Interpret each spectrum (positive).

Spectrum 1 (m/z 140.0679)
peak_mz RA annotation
42.0334 22 C2H4N+ loss of C3H7NaO2
53.0377 100 C4H5+ loss of CH6NNaO2
55.9342 38
55.9547 5
80.9730 37
ID: Ion formula probably C5H11NNaO2+. This scan alone may not settle the call. Retention 6.7 min.

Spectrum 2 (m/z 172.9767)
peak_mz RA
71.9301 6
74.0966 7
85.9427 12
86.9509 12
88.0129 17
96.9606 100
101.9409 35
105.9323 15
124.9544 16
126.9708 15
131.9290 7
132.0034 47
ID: Reads as inorganic or metal-containing ion. Retention 6.7 min.

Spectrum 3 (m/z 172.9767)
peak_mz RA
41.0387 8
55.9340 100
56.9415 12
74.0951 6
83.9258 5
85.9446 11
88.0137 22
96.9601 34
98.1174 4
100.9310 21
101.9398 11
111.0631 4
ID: Reads as inorganic or metal-containing ion. Retention 6.7 min.

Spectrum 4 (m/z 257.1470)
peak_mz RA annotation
43.0172 18 C2H3O+
85.0393 16 C3H5N2O+ loss of C7H17NaO3
95.0144 12
96.0788 36 C4H11NNa+ loss of C6H11NO4
140.0675 100 C5H11NNaO2+ loss of C5H11NO2
140.1697 5
147.1151 5
173.0937 16
239.0251 12
ID: Ion formula probably C10H22N2NaO4+. Retention 6.7 min.

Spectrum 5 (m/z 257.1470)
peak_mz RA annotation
52.9994 25 CH2NaO+
81.0549 19
96.0779 100 C4H11NNa+ loss of C6H11NO4
126.1267 11 C8H16N+ loss of C2H6NNaO4
140.0671 11 C5H11NNaO2+ loss of C5H11NO2
146.0949 14
222.0914 20
ID: Ion formula probably C10H22N2NaO4+. Retention 6.7 min.

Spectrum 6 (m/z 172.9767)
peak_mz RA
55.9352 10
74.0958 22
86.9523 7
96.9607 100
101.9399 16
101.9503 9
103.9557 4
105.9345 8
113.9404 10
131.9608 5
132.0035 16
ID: Reads as inorganic or metal-containing ion. Retention 6.7 min.

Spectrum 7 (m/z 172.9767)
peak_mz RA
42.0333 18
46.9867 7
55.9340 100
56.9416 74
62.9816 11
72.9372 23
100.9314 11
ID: Reads as inorganic or metal-containing ion. Retention 6.7 min.

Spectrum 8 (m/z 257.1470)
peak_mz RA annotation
41.0381 14 C3H5+
43.0166 24
53.0009 5
77.0366 16
81.0555 41
81.0713 8
96.0787 100 C4H11NNa+ loss of C6H11NO4
96.1064 8
110.9743 42
ID: Ion formula probably C10H22N2NaO4+. This scan alone may not settle the call. Retention 6.7 min.

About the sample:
Organism or sample type: Aspergillus section Flavi
Mass spectrometer: Agilent Quadrupole Time-of-Flight LC/MS
Medium: Czapek yeast agar (CYA)
Material: agar culture plugs
Extract: isopropanol:ethyl acetate (1:3) with 1% formic acid
Time: 7 days
Title: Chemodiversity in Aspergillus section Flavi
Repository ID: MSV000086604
